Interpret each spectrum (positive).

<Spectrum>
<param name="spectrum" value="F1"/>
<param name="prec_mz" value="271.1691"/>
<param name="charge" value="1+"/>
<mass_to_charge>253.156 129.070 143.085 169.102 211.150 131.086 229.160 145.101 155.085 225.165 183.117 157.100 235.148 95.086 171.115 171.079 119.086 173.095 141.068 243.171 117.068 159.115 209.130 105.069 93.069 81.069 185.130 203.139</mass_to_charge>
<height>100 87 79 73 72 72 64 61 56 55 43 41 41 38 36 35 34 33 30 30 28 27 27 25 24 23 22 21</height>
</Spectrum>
Precursor loses 2 H2O to 235.148. Fragments with one fitting formula: 169.102 C13H13+, 155.085 C12H11+, 145.101 C11H13+, 143.085 C11H11+, 131.086 C10H11+, 129.070 C10H9+, 119.086 C9H11+, 95.086 C7H11+. No confident formula. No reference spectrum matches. Elutes at 9.4 min. Collision energy 32.

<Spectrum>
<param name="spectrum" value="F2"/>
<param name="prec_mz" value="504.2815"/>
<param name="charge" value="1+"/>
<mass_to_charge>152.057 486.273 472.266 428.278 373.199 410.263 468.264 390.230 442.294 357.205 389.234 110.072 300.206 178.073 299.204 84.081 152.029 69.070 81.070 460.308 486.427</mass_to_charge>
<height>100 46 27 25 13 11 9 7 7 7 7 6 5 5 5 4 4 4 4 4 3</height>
<ion>"C5H6N5O+" "C25H36N5O5+ loss of H2O" "" "C24H36N4O3+•" "C20H27N3O4+•" "" "" "C23H28N5O+" "" "" "" "C5H8N3+" "" "" "" "C5H10N+" "" "" "" "" ""</ion>
</Spectrum>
Ion formula probably C25H38N5O6+. Elutes at 9.4 min. Collision energy 32.

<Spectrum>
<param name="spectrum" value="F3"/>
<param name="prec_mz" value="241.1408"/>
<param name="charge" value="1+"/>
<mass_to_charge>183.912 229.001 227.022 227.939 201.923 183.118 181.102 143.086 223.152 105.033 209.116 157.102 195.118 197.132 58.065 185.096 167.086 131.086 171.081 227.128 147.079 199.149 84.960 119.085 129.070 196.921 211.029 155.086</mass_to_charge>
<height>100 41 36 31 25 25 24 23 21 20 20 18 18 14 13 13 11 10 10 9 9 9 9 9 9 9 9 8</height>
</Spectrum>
Precursor loses CH4O to 209.116. Fragments with one fitting formula: 58.065 C3H8N+. No confident formula. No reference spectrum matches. Elutes at 9.4 min. Collision energy 32.

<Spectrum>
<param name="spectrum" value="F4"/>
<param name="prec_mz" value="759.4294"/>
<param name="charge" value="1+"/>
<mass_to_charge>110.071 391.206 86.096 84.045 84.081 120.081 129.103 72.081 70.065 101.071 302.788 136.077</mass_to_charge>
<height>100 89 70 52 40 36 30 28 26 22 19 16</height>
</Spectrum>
Fragments with one fitting formula: 120.081 C8H10N+, 110.071 C5H8N3+, 101.071 C4H9N2O+, 86.096 C5H12N+, 84.081 C5H10N+, 84.045 C4H6NO+, 72.081 C4H10N+, 70.065 C4H8N+. No confident formula. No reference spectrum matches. Elutes at 9.4 min. Collision energy 32.

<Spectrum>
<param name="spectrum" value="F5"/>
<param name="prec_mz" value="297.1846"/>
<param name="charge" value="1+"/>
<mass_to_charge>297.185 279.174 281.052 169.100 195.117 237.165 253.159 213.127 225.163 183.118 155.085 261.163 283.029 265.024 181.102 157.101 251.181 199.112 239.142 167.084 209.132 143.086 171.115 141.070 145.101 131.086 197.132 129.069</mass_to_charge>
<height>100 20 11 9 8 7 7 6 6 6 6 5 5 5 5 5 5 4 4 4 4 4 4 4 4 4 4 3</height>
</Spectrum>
Precursor loses H2O to 279.174, 2 H2O to 261.163, C2H4O2 to 237.165. Fragments with one fitting formula: 157.101 C12H13+, 145.101 C11H13+, 143.086 C11H11+, 141.070 C11H9+, 131.086 C10H11+. No confident formula. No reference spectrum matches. Elutes at 9.4 min. Collision energy 32.

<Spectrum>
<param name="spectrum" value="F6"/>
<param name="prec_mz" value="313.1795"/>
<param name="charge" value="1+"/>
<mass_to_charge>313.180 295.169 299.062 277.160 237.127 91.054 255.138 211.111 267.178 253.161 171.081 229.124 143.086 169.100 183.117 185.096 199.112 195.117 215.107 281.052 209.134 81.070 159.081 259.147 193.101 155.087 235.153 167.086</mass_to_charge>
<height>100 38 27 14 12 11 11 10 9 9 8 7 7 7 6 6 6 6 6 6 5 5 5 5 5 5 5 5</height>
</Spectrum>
Precursor loses H2O to 295.169, 2 H2O to 277.160, 3 H2O to 259.147. Fragments with one fitting formula: 143.086 C11H11+, 91.054 C7H7+, 81.070 C6H9+. No confident formula. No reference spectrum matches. Elutes at 9.4 min. Collision energy 32.

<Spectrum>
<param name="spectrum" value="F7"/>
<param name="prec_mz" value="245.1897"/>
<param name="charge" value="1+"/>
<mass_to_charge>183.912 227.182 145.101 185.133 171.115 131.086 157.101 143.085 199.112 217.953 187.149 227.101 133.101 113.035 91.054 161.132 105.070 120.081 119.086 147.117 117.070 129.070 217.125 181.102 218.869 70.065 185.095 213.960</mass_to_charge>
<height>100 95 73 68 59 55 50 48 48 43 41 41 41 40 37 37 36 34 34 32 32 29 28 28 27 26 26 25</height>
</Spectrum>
Fragments with one fitting formula: 161.132 C12H17+, 157.101 C12H13+, 147.117 C11H15+, 145.101 C11H13+, 143.085 C11H11+, 131.086 C10H11+, 129.070 C10H9+, 119.086 C9H11+, 117.070 C9H9+, 105.070 C8H9+, 91.054 C7H7+. No confident formula. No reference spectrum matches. The spectrum may be mixed. Elutes at 9.4 min. Collision energy 32.

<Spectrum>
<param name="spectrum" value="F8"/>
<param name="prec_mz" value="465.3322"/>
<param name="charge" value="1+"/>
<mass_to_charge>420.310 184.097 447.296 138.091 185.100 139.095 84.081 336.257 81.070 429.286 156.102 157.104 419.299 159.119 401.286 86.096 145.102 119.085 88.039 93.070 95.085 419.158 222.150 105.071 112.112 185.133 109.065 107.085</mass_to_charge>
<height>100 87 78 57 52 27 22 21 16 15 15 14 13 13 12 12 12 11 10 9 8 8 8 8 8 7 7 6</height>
<ion>"C25H42NO4+ loss of CH3NO" "C9H14NO3+" "" "C8H12NO+" "" "" "C5H10N+" "C23H32N2+•" "C6H9+" "C26H39NO4+•" "C8H14NO2+" "" "" "" "" "C5H12N+" "C11H13+" "C9H11+" "C3H6NO2+" "C7H9+" "C7H11+" "" "C13H20NO2+" "C8H9+" "C7H14N+" "C14H17+" "C7H9O+" "C8H11+"</ion>
</Spectrum>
Ion formula probably C26H45N2O5+. A better scan would help confirm this. The spectrum may be mixed. Elutes at 9.4 min. Collision energy 32.

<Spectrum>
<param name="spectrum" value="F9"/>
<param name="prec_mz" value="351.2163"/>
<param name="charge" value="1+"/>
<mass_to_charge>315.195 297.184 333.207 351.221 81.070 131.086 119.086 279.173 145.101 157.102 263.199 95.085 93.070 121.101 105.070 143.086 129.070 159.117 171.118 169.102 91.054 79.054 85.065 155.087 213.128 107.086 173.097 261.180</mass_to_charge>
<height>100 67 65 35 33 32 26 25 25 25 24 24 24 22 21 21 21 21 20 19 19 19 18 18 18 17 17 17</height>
<ion>"C20H27O3+ loss of 2 H2O" "" "C20H29O4+ loss of H2O" "precursor" "C6H9+" "C10H11+" "C9H11+" "" "C11H13+" "C12H13+" "" "C7H11+" "C7H9+" "C9H13+" "C8H9+" "C11H11+" "C10H9+" "C12H15+" "" "C13H13+" "C7H7+" "C6H7+" "C5H9O+" "C12H11+" "" "C8H11+" "C12H13O+" ""</ion>
</Spectrum>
C20H31O5+; most likely C20H30O5 as [M+H]+. No structure assigned. Elutes at 9.4 min. Collision energy 32.

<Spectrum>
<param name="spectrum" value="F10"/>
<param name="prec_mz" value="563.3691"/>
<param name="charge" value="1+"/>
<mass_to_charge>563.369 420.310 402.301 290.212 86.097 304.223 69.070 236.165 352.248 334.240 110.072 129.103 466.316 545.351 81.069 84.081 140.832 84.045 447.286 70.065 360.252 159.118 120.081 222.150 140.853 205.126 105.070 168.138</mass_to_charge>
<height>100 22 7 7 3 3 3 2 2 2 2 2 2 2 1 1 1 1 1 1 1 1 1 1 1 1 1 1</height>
<ion>"precursor" "C25H42NO4+" "C25H40NO3+" "C18H28NO2+" "C5H12N+" "" "C5H9+" "C14H22NO2+" "C20H34NO4+" "" "" "C6H13N2O+" "C26H44NO6+ loss of C5H7NO" "" "C6H9+" "C5H10N+" "" "C4H6NO+" "C25H39N2O5+" "C4H8N+" "" "C12H15+" "C8H10N+" "C13H20NO2+" "" "" "" ""</ion>
</Spectrum>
Ion formula probably C31H51N2O7+. Elutes at 9.4 min. Collision energy 32.

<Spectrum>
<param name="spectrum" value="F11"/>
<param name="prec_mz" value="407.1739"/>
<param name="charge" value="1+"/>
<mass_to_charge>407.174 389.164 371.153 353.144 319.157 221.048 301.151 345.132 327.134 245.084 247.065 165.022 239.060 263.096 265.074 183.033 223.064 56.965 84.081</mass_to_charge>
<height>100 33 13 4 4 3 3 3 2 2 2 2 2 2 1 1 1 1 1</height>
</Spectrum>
Precursor loses H2O to 389.164, 2 H2O to 371.153, 3 H2O to 353.144. Candidate ion formulas, none certain: C19H24FN4O5+, score 0.16. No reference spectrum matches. Elutes at 9.4 min. Collision energy 32.

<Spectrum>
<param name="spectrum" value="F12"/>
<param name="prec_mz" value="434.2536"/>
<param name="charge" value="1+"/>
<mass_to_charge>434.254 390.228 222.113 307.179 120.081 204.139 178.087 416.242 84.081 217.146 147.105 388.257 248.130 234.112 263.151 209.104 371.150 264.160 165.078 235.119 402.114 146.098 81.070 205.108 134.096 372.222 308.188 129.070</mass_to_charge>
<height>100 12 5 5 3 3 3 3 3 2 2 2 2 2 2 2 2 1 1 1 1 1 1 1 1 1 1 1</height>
<ion>"precursor" "C22H32NO5+ loss of C2H4O" "C12H16NO3+" "C17H25NO4+•" "C8H10N+" "C13H18NO+" "C10H12NO2+" "C24H34NO5+ loss of H2O" "C5H10N+" "C14H19NO+•" "C10H13N+•" "" "" "C13H16NO3+" "C15H21NO3+•" "C11H15NO3+•" "" "C15H22NO3+" "" "" "" "" "C6H9+" "C9H17O5+" "C9H12N+" "" "" "C10H9+"</ion>
</Spectrum>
Ion formula probably C24H36NO6+. Elutes at 9.4 min. Collision energy 32.

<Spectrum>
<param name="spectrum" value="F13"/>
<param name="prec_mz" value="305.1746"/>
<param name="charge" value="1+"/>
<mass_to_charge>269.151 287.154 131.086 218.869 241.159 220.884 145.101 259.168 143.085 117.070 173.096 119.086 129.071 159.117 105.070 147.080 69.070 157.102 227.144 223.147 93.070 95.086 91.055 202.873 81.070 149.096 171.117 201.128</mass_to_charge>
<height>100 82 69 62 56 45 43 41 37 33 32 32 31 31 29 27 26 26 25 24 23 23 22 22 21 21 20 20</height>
<ion>"" "" "C10H11+" "" "C17H21O+ loss of CH2O2 + H2O" "" "C11H13+" "" "C11H11+" "C9H9+" "C12H13O+" "C9H11+" "C10H9+" "C12H15+" "C8H9+" "C10H11O+" "C5H9+" "C12H13+" "C16H19O+ loss of C2H6O3" "" "C7H9+" "C7H11+" "C7H7+" "" "C6H9+" "C10H13O+" "C13H15+" "C14H17O+"</ion>
</Spectrum>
Composition C18H25O4+; not identified further. Elutes at 9.4 min. Collision energy 32.

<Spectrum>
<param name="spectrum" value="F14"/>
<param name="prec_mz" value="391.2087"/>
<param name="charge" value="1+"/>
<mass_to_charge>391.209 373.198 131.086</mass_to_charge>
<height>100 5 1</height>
<ion>"precursor" "C20H30NaO5+ loss of H2O" "C10H11+"</ion>
</Spectrum>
Composition C20H32NaO6+; not identified further. A better scan would help confirm this. Elutes at 9.4 min. Collision energy 32.

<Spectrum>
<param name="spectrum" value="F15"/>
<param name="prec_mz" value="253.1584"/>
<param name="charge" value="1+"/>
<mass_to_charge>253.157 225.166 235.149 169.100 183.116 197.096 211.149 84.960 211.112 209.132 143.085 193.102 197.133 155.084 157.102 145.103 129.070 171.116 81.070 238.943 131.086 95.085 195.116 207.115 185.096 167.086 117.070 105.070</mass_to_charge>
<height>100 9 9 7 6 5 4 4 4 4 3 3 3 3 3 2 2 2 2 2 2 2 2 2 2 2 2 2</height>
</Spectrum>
Precursor loses C2H2O to 211.149, C3H6 to 211.112, C4H8 to 197.096, C5H8 to 185.096. Fragments with one fitting formula: 171.116 C13H15+, 143.085 C11H11+, 131.086 C10H11+, 129.070 C10H9+, 117.070 C9H9+, 105.070 C8H9+, 81.070 C6H9+. No confident formula. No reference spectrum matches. Elutes at 9.4 min. Collision energy 32.

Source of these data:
Sample origin: Homo sapiens
Acquired on: Thermo Q Exactive HF-X Orbitrap
Preparation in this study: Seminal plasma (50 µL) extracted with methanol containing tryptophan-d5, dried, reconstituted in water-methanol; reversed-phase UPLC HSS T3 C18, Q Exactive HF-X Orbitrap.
Material: seminal plasma
Birth outcome: Not-live birth
Clinical group: low semen quality
Run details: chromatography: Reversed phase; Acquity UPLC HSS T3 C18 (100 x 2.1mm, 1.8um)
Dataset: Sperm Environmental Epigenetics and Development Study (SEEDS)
